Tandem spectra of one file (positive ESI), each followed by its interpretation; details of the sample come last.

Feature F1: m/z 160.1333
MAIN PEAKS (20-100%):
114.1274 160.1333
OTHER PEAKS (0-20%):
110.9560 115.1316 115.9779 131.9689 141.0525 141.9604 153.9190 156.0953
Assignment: Neutral losses: CH2O2 to 114.1274. Tentative formulas, best first: C8H18NO2+, score 0.12. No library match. RT 107 s.

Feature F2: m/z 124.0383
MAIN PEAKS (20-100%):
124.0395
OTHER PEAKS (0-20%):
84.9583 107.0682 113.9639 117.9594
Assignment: Tentative composition C6H6NO2+. This scan alone may not settle the call. RT 148 s.

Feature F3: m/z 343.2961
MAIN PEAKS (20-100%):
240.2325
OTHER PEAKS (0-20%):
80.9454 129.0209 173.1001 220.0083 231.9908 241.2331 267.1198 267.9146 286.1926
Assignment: Tentative composition C19H39N2O3+. RT 174 s.
Annotated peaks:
  240.2325 C15H30NO+

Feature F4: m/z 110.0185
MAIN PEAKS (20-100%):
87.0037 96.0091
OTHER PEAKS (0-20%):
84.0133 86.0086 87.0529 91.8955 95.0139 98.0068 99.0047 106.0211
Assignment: Formula: undetermined. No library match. RT 273 s.

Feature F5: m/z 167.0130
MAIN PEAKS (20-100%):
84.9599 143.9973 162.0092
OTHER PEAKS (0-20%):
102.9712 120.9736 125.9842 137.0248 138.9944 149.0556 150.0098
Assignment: Reads as inorganic or metal-containing ion. RT 344 s.

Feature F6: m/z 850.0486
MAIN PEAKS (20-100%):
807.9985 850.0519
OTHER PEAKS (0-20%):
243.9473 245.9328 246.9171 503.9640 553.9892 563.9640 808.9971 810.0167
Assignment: Neutral losses: C3H6 to 807.9985. Formula: undetermined. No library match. RT 384 s.

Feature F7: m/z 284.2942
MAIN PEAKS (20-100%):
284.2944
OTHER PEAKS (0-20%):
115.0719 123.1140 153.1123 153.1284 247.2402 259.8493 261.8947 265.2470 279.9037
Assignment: Tentative composition C18H38NO+. RT 457 s.

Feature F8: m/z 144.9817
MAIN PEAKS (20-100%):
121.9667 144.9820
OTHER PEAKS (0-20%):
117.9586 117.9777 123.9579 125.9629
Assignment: Tentative composition C2H7ClO3P+. RT 583 s.

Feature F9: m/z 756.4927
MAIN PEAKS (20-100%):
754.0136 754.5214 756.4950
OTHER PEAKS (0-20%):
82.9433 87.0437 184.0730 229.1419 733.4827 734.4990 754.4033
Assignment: Formula: undetermined. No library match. RT 614 s.

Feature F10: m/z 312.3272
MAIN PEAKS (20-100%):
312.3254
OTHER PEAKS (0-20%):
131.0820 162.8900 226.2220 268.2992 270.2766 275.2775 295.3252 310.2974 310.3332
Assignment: Tentative composition C20H42NO+. This scan alone may not settle the call. RT 629 s.

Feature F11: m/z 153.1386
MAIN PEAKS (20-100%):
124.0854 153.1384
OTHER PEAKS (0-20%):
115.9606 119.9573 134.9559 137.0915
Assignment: Tentative composition C9H17N2+. RT 656 s.

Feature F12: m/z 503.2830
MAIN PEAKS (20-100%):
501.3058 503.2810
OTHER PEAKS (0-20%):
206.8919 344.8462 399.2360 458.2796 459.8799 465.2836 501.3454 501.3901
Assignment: Formula: undetermined. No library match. RT 751 s.

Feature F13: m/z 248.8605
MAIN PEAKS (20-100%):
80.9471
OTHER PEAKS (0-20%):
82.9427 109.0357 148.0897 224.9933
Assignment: Tentative composition C6H2Cl5+. Some main peaks are unassigned, so the spectrum may be mixed. RT 758 s.

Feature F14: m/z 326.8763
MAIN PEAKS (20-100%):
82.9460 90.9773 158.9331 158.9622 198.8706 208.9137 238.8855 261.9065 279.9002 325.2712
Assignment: Tentative composition C8H4Cl4NaO4+. Some main peaks are unassigned, so the spectrum may be mixed. RT 784 s.

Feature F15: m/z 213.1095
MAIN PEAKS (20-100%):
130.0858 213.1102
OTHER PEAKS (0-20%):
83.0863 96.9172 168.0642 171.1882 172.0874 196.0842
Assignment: Neutral losses: NH3 to 196.0842. Formula: undetermined. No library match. RT 812 s.

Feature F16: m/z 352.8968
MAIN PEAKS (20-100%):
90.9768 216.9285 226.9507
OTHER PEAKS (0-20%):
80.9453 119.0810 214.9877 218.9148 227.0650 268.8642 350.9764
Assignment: Reads as inorganic or metal-containing ion. RT 818 s.

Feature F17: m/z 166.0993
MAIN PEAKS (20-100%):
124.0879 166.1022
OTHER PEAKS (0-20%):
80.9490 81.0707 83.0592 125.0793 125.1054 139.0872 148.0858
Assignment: Neutral losses: C2H2O to 124.0879. Formula: undetermined. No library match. RT 874 s.

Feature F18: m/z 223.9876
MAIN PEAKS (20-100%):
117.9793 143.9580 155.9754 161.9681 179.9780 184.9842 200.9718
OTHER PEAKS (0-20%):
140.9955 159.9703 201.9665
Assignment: Reads as inorganic or metal-containing ion. RT 880 s.

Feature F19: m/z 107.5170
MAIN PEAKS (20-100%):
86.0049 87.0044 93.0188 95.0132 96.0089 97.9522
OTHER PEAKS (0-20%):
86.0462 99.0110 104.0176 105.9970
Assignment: Formula: undetermined. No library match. RT 891 s.

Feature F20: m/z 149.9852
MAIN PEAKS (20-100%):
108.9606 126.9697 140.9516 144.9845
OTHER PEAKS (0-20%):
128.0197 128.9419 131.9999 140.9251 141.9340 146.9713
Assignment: Reads as inorganic or metal-containing ion. RT 895 s.

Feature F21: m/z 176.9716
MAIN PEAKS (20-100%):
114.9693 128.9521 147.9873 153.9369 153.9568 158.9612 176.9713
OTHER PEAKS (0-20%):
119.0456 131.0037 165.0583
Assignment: Tentative composition CH7O6P2+. Some main peaks are unassigned, so the spectrum may be mixed. RT 896 s.

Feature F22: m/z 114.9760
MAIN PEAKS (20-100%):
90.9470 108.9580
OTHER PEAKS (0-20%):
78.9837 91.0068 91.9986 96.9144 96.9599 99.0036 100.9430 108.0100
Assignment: Reads as inorganic or metal-containing ion. RT 899 s.

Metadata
Organism or sample type: Mus musculus
Mass spectrometer: Bruker impact HD (Q-TOF)
Sample: time: embryonic day 17.5
Title: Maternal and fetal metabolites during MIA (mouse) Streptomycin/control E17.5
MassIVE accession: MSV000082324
